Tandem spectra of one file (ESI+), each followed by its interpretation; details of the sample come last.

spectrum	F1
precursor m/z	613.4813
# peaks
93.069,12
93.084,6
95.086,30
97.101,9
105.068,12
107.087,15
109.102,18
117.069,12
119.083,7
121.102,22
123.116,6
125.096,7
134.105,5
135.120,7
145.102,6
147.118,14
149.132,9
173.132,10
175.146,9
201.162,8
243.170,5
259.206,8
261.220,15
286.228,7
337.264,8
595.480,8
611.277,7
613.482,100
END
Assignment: Main product ions: 261.220 C18H29O+, 95.086 C7H11+, 93.069 C7H9+. Best ion formula, uncertain: C39H65O5+. Elutes at 1491 s.

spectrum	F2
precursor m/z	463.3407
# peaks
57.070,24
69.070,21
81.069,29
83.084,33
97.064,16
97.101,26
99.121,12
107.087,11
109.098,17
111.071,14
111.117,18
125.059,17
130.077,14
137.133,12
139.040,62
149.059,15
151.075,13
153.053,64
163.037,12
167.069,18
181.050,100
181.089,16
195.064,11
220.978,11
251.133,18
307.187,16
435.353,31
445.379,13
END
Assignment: Fragment formulas: 181.050 C9H9O4+, 153.053 C8H9O3+. Best ion formula, uncertain: C28H47O5+. Elutes at 1493 s.

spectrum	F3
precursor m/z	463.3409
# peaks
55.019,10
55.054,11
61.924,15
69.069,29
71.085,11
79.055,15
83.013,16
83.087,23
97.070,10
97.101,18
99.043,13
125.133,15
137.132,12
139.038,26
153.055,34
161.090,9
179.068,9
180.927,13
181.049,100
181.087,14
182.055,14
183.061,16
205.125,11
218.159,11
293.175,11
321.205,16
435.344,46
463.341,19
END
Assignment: Fragment formulas: 435.344 C27H47O4+, 181.049 C9H9O4+. Best ion formula, uncertain: C28H47O5+. Elutes at 1492 s.

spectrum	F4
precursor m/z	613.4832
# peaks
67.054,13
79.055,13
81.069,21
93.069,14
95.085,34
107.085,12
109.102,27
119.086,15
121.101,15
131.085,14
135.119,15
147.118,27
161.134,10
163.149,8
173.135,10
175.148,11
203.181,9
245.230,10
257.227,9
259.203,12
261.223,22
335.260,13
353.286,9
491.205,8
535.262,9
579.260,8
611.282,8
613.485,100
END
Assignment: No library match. No confident formula. Small ions: 119.086 C9H11+, 95.085 C7H11+, 81.069 C6H9+. Elutes at 1489 s.

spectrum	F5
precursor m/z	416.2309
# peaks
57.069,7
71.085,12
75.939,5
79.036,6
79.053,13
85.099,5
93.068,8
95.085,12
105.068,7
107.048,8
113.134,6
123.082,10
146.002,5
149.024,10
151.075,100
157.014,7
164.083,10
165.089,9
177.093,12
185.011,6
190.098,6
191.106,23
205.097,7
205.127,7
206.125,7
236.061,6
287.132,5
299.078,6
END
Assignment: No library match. No confident formula. Small ions: 151.075 C9H11O2+, 95.085 C7H11+, 71.085 C5H11+. Elutes at 1483 s.

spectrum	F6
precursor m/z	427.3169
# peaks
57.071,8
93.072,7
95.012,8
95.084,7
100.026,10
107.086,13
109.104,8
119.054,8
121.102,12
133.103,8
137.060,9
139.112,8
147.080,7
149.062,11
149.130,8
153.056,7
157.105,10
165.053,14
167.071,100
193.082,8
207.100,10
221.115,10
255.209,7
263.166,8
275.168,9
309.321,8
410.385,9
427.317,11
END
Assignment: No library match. No confident formula. Small ions: 139.112 C9H15O+, 137.060 C8H9O2+, 95.012 C5H3O2+. Elutes at 1486 s.

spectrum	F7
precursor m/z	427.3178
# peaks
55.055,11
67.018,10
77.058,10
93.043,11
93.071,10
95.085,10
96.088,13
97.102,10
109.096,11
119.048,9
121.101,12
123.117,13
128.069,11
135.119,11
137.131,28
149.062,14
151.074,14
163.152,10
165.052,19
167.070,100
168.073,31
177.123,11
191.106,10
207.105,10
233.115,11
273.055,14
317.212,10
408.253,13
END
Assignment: Main product ions: 167.070 C9H11O3+, 137.131 C10H17+. Best ion formula, uncertain: C28H43O3+. Elutes at 1490 s.

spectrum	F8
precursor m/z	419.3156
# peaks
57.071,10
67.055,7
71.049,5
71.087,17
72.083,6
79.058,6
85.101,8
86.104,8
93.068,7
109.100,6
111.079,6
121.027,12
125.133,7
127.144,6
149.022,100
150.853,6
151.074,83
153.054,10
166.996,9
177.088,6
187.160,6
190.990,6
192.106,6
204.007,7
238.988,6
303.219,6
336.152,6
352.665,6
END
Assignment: Ion C26H43O4+, likely [M+H]+ of C26H42O4; structure open. Likely class: Benzene and substituted derivatives. This scan alone may not settle the call. Elutes at 1484 s.
Structure candidates for C26H42O4 [M+H]+, most likely first: Diisononyl phthalate, CC(C)CCCCCCOC(=O)c1ccccc1C(=O)OCCCCCCC(C)C, p=0.23 | Octyl decyl phthalate, CCCCCCCCCCOC(=O)c1ccccc1C(=O)OCCCCCCCC, p=0.04 | other, p=0.73

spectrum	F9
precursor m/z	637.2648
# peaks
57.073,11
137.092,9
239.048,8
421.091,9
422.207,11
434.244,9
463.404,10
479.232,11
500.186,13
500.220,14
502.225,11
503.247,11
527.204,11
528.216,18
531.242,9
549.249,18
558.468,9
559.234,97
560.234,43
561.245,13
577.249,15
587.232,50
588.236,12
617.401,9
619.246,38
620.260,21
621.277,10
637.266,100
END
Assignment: Best ion formula, uncertain: C36H37N4O7+. This scan alone may not settle the call. Elutes at 1483 s.

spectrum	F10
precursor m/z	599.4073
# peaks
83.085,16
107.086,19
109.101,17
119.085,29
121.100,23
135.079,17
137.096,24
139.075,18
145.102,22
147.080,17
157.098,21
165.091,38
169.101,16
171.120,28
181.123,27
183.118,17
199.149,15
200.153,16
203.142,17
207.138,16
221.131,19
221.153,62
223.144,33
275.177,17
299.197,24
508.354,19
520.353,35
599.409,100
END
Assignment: Fragment formulas: 221.153 C14H21O2+, 165.091 C10H13O2+. Best ion formula, uncertain: C40H55O4+. Likely class: Prenol lipids. Elutes at 1498 s.
Structure candidates, most likely first: Fucoxanthinol, CC(C=C=C1C(C)(C)CC(O)CC1(C)O)=CC=CC(C)=CC=CC=C(C)C=CC=C(C)C(=O)CC12OC1(C)CC(O)CC2(C)C as [M+H-H2O]+, p=0.13 | CC(C=CC=C(C)C=CC1C(C)=CC(O)CC1(C)C)=CC=CC=C(C)C=CC=C(CO)C(=O)CC1C(C)=CC(=O)CC1(C)C as [M+H]+, p=0.03 | other, p=0.84

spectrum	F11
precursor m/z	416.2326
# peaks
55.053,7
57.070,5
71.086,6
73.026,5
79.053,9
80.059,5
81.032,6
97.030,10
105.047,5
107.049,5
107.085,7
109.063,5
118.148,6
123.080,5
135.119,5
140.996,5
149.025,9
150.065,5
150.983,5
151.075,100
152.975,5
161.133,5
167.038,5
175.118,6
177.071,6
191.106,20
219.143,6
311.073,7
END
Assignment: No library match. No confident formula. Small ions: 151.075 C9H11O2+, 150.065 C7H8N3O+, 107.049 C7H7O+. Elutes at 1484 s.

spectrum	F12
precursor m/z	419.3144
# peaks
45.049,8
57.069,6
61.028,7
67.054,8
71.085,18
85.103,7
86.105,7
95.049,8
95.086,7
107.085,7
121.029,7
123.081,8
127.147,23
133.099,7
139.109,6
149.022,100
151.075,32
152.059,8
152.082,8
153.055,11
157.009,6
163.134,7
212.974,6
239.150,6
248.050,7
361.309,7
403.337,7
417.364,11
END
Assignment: Ion C26H43O4+, likely [M+H]+ of C26H42O4; structure open. Elutes at 1497 s.
Structure candidates for C26H42O4 [M+H]+, most likely first: Diisononyl phthalate, CC(C)CCCCCCOC(=O)c1ccccc1C(=O)OCCCCCCC(C)C, p=0.26 | Octyl decyl phthalate, CCCCCCCCCCOC(=O)c1ccccc1C(=O)OCCCCCCCC, p=0.06 | Dinonyl phthalate, CCCCCCCCCOC(=O)c1ccccc1C(=O)OCCCCCCCCC, p=0.04 | other, p=0.64

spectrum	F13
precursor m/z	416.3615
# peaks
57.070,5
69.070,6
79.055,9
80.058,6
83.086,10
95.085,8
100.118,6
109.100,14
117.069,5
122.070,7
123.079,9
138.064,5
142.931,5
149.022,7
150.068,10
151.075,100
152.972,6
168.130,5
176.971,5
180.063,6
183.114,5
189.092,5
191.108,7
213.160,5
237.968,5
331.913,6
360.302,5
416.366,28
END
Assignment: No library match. No confident formula. Small ions: 122.070 C6H8N3+, 95.085 C7H11+, 69.070 C5H9+. Elutes at 1498 s.

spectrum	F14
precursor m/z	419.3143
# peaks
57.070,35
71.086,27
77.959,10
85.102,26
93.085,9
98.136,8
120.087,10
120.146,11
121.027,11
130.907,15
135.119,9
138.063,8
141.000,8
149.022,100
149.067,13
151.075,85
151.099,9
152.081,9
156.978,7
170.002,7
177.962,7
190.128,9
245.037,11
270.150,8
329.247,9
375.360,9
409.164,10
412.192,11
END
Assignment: Ion C26H43O4+, likely [M+H]+ of C26H42O4; structure open. Likely class: Benzene and substituted derivatives. Elutes at 1484 s.
Structure candidates for C26H42O4 [M+H]+, most likely first: Diisononyl phthalate, CC(C)CCCCCCOC(=O)c1ccccc1C(=O)OCCCCCCC(C)C, p=0.26 | Octyl decyl phthalate, CCCCCCCCCCOC(=O)c1ccccc1C(=O)OCCCCCCCC, p=0.05 | other, p=0.69

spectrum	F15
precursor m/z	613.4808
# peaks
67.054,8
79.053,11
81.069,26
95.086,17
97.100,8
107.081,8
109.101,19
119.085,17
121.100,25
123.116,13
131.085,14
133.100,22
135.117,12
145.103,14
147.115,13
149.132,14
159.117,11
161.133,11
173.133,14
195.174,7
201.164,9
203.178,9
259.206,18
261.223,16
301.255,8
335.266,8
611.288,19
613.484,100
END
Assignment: Main product ions: 121.100 C9H13+, 81.069 C6H9+. Best ion formula, uncertain: C39H65O5+. Elutes at 1488 s.

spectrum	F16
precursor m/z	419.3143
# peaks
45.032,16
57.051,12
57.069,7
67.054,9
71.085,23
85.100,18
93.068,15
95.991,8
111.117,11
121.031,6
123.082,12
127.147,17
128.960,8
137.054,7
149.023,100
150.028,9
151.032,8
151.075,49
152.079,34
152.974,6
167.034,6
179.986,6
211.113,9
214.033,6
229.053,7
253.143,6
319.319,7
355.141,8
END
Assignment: Peaks explained: 151.075 C9H11O2+, 149.023 C8H5O3+. Ion C26H43O4+, likely [M+H]+ of C26H42O4; structure open. Elutes at 1486 s.
Structure candidates for C26H42O4 [M+H]+, most likely first: Diisononyl phthalate, CC(C)CCCCCCOC(=O)c1ccccc1C(=O)OCCCCCCC(C)C, p=0.26 | Octyl decyl phthalate, CCCCCCCCCCOC(=O)c1ccccc1C(=O)OCCCCCCCC, p=0.06 | 2-octadecoxycarbonylbenzoic acid, CCCCCCCCCCCCCCCCCCOC(=O)c1ccccc1C(=O)O, p=0.04 | Dinonyl phthalate, CCCCCCCCCOC(=O)c1ccccc1C(=O)OCCCCCCCCC, p=0.03 | other, p=0.61

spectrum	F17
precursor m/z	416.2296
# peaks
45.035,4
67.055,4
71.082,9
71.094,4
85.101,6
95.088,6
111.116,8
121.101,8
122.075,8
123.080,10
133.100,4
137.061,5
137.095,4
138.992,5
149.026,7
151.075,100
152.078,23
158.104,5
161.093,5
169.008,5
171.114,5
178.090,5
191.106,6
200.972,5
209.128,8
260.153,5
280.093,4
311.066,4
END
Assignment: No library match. No confident formula. Small ions: 151.075 C9H11O2+, 123.080 C8H11O+, 111.116 C8H15+. Elutes at 1497 s.

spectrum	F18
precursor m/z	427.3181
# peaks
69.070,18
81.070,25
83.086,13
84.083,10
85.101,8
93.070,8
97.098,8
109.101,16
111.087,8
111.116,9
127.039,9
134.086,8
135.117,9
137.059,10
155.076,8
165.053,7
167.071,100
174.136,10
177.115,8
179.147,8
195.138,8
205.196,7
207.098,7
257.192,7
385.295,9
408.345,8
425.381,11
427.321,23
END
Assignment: Fragment formulas: 167.071 C9H11O3+, 81.070 C6H9+. Best ion formula, uncertain: C28H43O3+. Likely class: Prenol lipids. Elutes at 1487 s.
Structure candidates for C28H42O3 [M+H]+, most likely first: CC(C)=CCCC(C)=CCCC(C)=CCCC1(C)CCc2c(C)c(OO)cc(C)c2O1, p=0.08 | CC(C)=CCCC(C)=CCCC(C)=CCCC1(C)CCc2c(C)c(C)c(O)c(O)c2O1, p=0.05 | CC(C)=CCCC(C)=CCCC(C)=CCCC1(C)CCc2cc(OO)c(C)c(C)c2O1, p=0.04 | other, p=0.83

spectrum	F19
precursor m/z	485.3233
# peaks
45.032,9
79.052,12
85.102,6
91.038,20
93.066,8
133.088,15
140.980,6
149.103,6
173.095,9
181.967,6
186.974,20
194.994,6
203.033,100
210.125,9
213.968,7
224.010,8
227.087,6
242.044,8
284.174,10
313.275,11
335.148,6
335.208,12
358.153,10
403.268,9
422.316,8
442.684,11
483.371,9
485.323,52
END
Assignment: Best ion formula, uncertain: C28H46NaO5+. This ion alone may not settle the call. Elutes at 1497 s.

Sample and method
Source: Nepenthes x ventrata
Instrument: Bruker Daltonics maXis series
Time: 72 h
Material: leaf blade
Extract: polar (methanol buffer)
Treatment: untreated (no prey)
Method: concentrated injection, positive mode
Data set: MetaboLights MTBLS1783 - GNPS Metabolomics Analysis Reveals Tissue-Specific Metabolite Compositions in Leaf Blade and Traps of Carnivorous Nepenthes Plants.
